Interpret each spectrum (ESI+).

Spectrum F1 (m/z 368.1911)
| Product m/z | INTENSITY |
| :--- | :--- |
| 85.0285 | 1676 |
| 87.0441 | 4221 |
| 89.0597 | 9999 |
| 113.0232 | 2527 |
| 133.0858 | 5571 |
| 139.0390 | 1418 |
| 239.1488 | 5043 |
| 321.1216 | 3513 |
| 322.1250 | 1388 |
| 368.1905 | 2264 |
Precursor loses C5H7NO3 to 239.1488. Ranked ion formulas (unconfirmed): C15H30NO9+ (85% of fragment height). Assuming C15H30NO9+: assigned ions: 239.1488 C10H23O6+, 139.0390 C7H7O3+, 113.0232 C5H5O3+, 89.0597 C4H9O2+, 87.0441 C4H7O2+, 85.0285 C4H5O2+. It comes off at 1.6 min.

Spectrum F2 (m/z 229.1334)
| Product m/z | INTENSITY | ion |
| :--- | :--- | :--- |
| 56.9652 | 2812 |  |
| 70.0654 | 5063 | C4H8N+ |
| 86.0965 | 7021 | C5H12N+ |
| 105.0698 | 9999 | C8H9+ |
| 116.0705 | 6689 |  |
| 129.1021 | 2871 | C6H13N2O+ |
| 158.0838 | 3498 | C10H10N2+• |
| 189.0431 | 2434 |  |
| 201.0067 | 4370 |  |
| 229.1336 | 4328 | C14H17N2O+ precursor |
C14H17N2O+; most likely C14H16N2O as [M+H]+. No structure assigned. It comes off at 1.6 min.

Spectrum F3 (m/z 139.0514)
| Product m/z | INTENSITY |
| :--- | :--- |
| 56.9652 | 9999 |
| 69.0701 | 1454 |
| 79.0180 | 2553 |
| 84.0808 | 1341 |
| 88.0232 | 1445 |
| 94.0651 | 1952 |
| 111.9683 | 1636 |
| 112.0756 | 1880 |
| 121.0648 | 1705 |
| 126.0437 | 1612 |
Fragments with one fitting formula: 79.0180 C5H3O+. It comes off at 1.6 min.

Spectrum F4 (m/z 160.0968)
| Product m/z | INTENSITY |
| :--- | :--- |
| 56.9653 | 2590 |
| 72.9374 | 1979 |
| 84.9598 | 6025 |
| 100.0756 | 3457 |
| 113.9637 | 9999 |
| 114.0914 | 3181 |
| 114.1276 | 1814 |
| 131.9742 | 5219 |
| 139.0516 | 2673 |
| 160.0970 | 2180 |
C7H14NO3+; most likely C7H13NO3 as [M+H]+. No structure assigned. Much of the strong signal is not assigned to this ion. It comes off at 1.7 min.

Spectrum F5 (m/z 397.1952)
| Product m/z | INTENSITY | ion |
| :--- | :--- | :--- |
| 70.0654 | 4047 | C4H8N+ |
| 86.0964 | 2929 | C5H12N+ |
| 110.0713 | 4013 |  |
| 112.0757 | 2644 | C6H10NO+ |
| 120.0807 | 2785 | C8H10N+ |
| 136.0755 | 5869 | C8H10NO+ |
| 235.1438 | 3818 | C13H19N2O2+ |
| 251.1366 | 4253 | C11H20N2NaO3+ |
| 277.1541 | 3454 | C15H21N2O3+ |
| 397.1959 | 9999 | C17H30N2NaO7+ precursor |
C17H30N2NaO7+; most likely C17H30N2O7 as [M+Na]+. No structure assigned. This ion alone may not settle the call. It comes off at 1.6 min.

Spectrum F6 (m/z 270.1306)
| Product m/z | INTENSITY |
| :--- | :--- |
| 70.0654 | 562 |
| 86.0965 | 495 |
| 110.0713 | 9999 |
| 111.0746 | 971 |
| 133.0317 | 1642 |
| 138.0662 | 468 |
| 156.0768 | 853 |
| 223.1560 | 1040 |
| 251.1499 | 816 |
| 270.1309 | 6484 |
Ion formula C11H21NNaO5+; adduct and structure open. This ion alone may not settle the call. It comes off at 1.6 min.

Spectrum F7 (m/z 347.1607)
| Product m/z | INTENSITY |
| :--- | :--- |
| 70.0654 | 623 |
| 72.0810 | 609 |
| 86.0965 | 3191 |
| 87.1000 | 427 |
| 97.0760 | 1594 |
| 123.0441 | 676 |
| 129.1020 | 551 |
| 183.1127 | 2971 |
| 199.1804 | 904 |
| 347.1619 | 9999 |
Fragments with one fitting formula: 123.0441 C7H7O2+, 97.0760 C5H9N2+, 86.0965 C5H12N+, 72.0810 C4H10N+, 70.0654 C4H8N+. Commonly read as 86.0965 (leucine or isoleucine immonium), 70.0654 (proline immonium), though other structures fit. Ranked ion formulas (unconfirmed): C18H23N2O5+ (90% of fragment height). It comes off at 1.6 min.

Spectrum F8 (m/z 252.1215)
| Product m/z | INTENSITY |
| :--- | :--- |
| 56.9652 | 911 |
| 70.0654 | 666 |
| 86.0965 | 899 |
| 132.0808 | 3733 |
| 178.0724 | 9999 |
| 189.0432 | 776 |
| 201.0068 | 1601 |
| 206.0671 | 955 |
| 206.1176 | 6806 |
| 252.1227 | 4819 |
Tentative composition C13H18NO4+. This scan alone may not settle the call. It comes off at 1.6 min.

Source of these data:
Species: Homo sapiens
Acquired on: Q Exactive
Study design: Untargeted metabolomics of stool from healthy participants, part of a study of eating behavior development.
Sample metadata: extract: ethanol-water (9:1); method: C18 RP-UHPLC, Q Exactive, positive mode; material: stool; clinical group: healthy
Data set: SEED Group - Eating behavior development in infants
Keywords: Metabolomics
Accession: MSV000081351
